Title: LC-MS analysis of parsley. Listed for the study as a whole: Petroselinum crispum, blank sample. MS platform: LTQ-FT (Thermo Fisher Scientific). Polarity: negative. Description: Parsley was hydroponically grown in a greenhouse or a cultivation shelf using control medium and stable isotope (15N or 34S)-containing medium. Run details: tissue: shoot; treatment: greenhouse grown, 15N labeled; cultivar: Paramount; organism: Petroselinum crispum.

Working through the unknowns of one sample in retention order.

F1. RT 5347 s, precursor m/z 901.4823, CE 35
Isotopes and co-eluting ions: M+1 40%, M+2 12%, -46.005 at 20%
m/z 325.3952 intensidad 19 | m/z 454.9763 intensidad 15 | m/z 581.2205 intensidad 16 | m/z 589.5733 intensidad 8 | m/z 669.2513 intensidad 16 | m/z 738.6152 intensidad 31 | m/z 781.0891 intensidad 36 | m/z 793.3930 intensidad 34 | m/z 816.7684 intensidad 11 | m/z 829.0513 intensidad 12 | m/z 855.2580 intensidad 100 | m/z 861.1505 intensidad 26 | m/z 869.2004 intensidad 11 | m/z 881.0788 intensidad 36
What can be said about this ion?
Tentative composition C45H73O18-. A better scan would help confirm this. Much of the strong signal is not assigned to this ion.

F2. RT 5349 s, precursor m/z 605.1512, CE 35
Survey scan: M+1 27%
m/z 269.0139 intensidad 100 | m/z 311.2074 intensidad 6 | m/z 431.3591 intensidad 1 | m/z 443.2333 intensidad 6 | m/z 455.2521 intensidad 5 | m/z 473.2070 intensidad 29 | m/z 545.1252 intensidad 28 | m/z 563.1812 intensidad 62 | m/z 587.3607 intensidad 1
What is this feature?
Tentative composition C28H29O15-. A better scan would help confirm this.

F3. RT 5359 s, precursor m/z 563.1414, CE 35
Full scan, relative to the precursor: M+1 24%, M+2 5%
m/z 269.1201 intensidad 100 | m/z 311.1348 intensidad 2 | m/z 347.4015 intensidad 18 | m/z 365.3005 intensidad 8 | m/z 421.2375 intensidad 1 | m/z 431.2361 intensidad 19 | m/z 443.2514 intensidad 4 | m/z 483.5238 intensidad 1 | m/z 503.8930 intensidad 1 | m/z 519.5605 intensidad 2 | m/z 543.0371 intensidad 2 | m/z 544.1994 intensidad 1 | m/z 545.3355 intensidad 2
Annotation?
Tentative composition C26H27O14-. A better scan would help confirm this.

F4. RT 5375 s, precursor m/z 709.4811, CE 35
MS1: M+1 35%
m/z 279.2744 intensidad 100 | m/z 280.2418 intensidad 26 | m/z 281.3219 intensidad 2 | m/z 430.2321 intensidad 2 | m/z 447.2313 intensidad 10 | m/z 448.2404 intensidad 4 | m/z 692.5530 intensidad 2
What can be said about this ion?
Tentative composition C40H70O8P-. A better scan would help confirm this. Much of the strong signal is not assigned to this ion.

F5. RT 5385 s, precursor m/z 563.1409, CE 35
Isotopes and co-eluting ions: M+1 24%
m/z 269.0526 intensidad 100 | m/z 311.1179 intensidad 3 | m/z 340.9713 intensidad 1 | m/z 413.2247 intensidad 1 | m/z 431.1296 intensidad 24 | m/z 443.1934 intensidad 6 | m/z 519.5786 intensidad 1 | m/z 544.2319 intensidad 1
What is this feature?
Ion C26H27O14-, likely [M-H]- of C26H28O14; structure open. A better scan would help confirm this. (p = 0.87).
Possible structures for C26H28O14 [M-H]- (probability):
Apiin, O=c1cc(-c2ccc(O)cc2)oc2cc(OC3OC(CO)C(O)C(O)C3OC3OCC(O)(CO)C3O)cc(O)c12, p=0.16
something else, p=0.84

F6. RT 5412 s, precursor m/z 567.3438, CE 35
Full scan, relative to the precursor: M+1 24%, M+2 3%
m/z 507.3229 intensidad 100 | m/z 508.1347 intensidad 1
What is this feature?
Neutral losses: C2H4O2 to 507.3229. Tentative composition C33H47N2O6-. (p = 0.77)

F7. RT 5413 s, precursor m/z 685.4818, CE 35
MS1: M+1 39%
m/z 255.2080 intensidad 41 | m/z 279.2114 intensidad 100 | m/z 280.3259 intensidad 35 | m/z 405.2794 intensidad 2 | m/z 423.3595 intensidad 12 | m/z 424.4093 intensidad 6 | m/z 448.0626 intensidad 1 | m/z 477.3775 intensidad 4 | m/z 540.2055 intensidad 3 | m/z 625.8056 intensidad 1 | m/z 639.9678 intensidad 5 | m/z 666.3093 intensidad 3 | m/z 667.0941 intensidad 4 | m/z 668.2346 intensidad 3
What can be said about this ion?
Ion C38H70O8P-, likely [M-H]- of C38H71O8P; structure open. A better scan would help confirm this. (p = 0.88).
Possible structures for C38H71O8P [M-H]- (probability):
CCCCCC=CCC=CCCCCCCCC(=O)OC(COC(=O)CCCCCCCCCCCCCCC)COP(=O)(O)OC, p=0.29
CCCCCC=CCC=CCCCCCCCC(=O)OC(COC(=O)CCCCCCCCCCCCCC)COP(=O)(O)OCC, p=0.03
something else, p=0.68

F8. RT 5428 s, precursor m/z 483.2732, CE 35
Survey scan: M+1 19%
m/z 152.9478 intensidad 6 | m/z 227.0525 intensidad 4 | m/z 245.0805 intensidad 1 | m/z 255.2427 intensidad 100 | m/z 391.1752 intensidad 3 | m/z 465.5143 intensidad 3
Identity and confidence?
Tentative composition C22H44O9P-. A better scan would help confirm this. Much of the strong signal is not assigned to this ion.

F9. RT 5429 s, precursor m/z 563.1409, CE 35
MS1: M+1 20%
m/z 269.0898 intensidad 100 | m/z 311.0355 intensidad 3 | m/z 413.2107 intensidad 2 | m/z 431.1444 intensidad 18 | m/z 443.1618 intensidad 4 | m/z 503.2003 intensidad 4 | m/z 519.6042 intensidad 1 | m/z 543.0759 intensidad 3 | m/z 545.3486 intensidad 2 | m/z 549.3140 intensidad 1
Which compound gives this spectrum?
The ion is C26H27O14-. A better scan would help confirm this.

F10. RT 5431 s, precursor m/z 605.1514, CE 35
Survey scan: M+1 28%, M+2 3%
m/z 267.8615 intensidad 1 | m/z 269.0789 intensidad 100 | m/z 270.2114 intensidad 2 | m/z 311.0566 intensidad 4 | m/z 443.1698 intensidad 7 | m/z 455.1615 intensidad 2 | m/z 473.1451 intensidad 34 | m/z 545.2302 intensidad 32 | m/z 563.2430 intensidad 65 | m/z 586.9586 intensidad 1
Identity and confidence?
Tentative composition C28H29O15-. A better scan would help confirm this. Much of the strong signal is not assigned to this ion.

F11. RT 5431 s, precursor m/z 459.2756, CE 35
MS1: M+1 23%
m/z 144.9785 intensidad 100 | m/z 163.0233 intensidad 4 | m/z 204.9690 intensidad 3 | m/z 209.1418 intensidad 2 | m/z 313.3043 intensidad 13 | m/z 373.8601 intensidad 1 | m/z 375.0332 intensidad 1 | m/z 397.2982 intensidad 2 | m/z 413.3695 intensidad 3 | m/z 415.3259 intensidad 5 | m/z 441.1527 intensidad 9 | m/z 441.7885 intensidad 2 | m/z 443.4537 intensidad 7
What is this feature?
Candidate ion formulas, none certain: C27H39O6-, score 0.32. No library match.

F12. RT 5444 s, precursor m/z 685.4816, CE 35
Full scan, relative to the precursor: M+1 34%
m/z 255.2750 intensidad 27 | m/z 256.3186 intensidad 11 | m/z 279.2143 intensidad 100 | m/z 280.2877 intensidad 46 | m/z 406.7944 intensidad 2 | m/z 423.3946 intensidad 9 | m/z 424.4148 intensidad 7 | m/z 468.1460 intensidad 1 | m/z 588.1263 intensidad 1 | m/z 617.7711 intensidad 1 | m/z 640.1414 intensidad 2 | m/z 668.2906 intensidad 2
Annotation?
Tentative composition C38H70O8P-. A better scan would help confirm this.

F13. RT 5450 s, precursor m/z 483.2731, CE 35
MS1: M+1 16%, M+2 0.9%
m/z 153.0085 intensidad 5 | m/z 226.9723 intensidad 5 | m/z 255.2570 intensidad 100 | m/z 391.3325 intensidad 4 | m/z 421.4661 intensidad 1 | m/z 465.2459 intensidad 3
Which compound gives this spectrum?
Tentative composition C22H44O9P-. A better scan would help confirm this. Much of the strong signal is not assigned to this ion.

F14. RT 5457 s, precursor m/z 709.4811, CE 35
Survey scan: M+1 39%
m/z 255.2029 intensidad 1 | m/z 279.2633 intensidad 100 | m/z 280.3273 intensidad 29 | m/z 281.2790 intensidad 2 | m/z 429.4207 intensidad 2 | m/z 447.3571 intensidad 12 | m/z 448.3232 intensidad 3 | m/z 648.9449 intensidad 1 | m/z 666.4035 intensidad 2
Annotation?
Tentative composition C40H70O8P-. A better scan would help confirm this. Much of the strong signal is not assigned to this ion.

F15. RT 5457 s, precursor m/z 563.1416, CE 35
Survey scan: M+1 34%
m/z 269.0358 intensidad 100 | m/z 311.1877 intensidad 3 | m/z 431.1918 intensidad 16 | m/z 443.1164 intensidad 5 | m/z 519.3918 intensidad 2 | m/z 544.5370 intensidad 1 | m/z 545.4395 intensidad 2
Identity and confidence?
The ion is C26H27O14-. A better scan would help confirm this. Much of the strong signal is not assigned to this ion.

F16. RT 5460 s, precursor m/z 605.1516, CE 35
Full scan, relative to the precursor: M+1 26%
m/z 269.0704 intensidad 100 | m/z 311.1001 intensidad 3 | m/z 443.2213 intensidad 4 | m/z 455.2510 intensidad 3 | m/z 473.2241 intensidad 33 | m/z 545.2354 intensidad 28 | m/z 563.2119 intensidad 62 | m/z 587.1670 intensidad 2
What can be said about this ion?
Tentative composition C28H29O15-. Much of the strong signal is not assigned to this ion.

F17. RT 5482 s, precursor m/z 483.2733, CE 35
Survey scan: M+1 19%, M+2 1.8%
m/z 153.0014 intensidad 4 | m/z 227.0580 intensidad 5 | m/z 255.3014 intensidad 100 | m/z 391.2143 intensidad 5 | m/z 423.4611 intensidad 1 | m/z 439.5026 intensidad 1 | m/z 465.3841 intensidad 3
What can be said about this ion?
Tentative composition C22H44O9P-. A better scan would help confirm this. Much of the strong signal is not assigned to this ion.

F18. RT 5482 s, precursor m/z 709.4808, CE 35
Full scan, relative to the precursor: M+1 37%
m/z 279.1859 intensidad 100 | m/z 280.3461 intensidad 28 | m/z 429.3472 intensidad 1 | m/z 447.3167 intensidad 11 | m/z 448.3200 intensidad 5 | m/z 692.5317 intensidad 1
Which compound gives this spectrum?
Tentative composition C40H70O8P-. A better scan would help confirm this.

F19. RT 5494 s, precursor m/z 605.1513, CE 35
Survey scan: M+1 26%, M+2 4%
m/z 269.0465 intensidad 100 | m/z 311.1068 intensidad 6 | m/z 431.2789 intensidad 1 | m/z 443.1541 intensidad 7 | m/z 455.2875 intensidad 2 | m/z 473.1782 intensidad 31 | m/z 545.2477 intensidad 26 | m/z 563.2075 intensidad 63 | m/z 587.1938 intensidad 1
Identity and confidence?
Tentative composition C28H29O15-. A better scan would help confirm this.

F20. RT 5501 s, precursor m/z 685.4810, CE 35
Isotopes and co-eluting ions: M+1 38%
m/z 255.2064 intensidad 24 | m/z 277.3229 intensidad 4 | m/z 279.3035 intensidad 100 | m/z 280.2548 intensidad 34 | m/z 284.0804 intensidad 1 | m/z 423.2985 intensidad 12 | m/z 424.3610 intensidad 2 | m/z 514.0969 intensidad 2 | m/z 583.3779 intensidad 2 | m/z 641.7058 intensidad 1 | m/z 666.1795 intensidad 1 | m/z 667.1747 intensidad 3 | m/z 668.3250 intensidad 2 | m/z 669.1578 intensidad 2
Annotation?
Tentative composition C38H70O8P-. A better scan would help confirm this.

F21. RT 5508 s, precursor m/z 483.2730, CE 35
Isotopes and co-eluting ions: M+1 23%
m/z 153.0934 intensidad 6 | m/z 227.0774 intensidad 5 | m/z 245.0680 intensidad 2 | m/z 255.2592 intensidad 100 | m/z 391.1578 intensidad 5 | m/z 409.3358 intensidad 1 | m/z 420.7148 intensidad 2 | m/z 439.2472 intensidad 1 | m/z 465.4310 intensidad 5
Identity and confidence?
Tentative composition C22H44O9P-. A better scan would help confirm this. Much of the strong signal is not assigned to this ion.

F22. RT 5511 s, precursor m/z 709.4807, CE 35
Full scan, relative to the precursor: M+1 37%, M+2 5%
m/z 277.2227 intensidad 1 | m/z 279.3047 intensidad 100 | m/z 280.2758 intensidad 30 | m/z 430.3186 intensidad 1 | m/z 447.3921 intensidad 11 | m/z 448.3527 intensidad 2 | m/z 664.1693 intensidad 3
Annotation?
Tentatively CCCCCC=CCC=CCCCCCCCC(=O)OCC(COP(=O)(O)OC)OC(=O)CCCCCCCC=CCC=CCCCCC or a related isomer (C40H71O8P, [M-H]-). A better scan would help confirm this. (p = 0.69).
Possible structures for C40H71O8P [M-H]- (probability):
CCCCC=CCC=CCCCCCCCC(=O)OCC(COP(=O)(O)OCC)OC(=O)CCCCCCCC=CCC=CCCCCC, p=0.15
CCCCCC=CCC=CCCCCCCCC(=O)OCC(COP(=O)(O)OC)OC(=O)CCCCCCCC=CCC=CCCCCC, p=0.13
something else, p=0.72

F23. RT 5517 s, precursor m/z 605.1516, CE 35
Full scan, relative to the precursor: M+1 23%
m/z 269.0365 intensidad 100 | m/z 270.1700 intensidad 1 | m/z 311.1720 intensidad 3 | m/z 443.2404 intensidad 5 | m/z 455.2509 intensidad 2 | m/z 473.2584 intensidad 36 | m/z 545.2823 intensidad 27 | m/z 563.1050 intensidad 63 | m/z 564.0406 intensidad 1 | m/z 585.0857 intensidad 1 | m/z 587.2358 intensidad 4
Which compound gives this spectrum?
Neutral losses: C3H6 to 563.1050. Tentative composition C28H29O15-. A better scan would help confirm this. Much of the strong signal is not assigned to this ion.

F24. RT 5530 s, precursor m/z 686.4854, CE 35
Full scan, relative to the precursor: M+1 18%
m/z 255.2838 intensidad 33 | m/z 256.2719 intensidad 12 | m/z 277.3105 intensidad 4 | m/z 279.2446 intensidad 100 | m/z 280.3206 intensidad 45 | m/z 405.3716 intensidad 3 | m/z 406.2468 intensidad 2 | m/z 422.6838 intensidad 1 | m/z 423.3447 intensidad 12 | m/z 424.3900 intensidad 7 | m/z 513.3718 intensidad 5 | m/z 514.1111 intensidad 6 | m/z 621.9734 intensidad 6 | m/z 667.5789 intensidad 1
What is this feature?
Tentative composition C38H70O8P-. The selected precursor is its M+1 isotope peak.

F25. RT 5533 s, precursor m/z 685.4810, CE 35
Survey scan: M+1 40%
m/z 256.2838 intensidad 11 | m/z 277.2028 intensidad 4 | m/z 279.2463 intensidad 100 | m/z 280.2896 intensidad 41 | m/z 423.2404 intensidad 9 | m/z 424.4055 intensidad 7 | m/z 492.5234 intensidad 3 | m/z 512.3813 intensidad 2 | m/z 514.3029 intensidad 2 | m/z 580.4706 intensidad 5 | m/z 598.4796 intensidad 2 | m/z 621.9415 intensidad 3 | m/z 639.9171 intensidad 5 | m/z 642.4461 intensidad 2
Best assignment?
Tentatively CCCCCC=CCC=CCCCCCCCC(=O)OC(COC(=O)CCCCCCCCCCCCCCC)COP(=O)(O)OC or a related isomer (C38H71O8P, [M-H]-). A better scan would help confirm this. (p = 0.69)

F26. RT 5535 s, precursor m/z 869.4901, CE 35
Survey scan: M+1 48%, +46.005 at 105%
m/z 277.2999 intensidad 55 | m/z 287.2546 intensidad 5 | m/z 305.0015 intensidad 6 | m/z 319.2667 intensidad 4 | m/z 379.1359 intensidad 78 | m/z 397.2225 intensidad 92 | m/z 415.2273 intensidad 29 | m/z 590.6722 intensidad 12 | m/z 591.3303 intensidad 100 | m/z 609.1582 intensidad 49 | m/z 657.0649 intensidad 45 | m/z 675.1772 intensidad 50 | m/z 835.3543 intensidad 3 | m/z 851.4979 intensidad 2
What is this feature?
Tentative composition C45H73O16-. Much of the strong signal is not assigned to this ion.

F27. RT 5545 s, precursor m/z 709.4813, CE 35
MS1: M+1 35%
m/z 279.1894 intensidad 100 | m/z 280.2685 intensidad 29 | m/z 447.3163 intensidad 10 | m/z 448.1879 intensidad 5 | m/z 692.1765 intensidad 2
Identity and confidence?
Tentatively CCCCCC=CCC=CCCCCCCCC(=O)OCC(COP(=O)(O)OC)OC(=O)CCCCCCCC=CCC=CCCCCC or a related isomer (C40H71O8P, [M-H]-). A better scan would help confirm this. (p = 0.68).
Possible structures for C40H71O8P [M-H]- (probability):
CCCCC=CCC=CCCCCCCCC(=O)OCC(COP(=O)(O)OCC)OC(=O)CCCCCCCC=CCC=CCCCCC, p=0.06
CCCCCC=CCC=CCCCCCCCC(=O)OCC(COP(=O)(O)OC)OC(=O)CCCCCCCC=CCC=CCCCCC, p=0.04
something else, p=0.90

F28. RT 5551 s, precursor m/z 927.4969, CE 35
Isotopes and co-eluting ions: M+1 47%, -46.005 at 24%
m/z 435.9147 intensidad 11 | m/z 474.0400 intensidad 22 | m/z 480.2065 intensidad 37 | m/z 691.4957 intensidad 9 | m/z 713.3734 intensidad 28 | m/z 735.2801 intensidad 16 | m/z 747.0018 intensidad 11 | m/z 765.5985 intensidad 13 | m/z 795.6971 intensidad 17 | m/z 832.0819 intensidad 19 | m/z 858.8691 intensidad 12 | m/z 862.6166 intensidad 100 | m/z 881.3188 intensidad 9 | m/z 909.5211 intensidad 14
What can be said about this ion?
Tentative composition C47H75O18-. A better scan would help confirm this. Much of the strong signal is not assigned to this ion.

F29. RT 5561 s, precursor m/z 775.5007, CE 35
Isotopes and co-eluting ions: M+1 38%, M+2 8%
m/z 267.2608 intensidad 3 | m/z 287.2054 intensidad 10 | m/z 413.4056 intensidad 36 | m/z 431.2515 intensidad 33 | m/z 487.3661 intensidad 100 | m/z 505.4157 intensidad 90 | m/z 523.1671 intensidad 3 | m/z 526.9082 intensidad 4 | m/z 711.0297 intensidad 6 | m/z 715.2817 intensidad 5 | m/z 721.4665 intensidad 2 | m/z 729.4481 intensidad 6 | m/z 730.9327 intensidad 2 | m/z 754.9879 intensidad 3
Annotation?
Tentative composition C44H71O11-. A better scan would help confirm this.
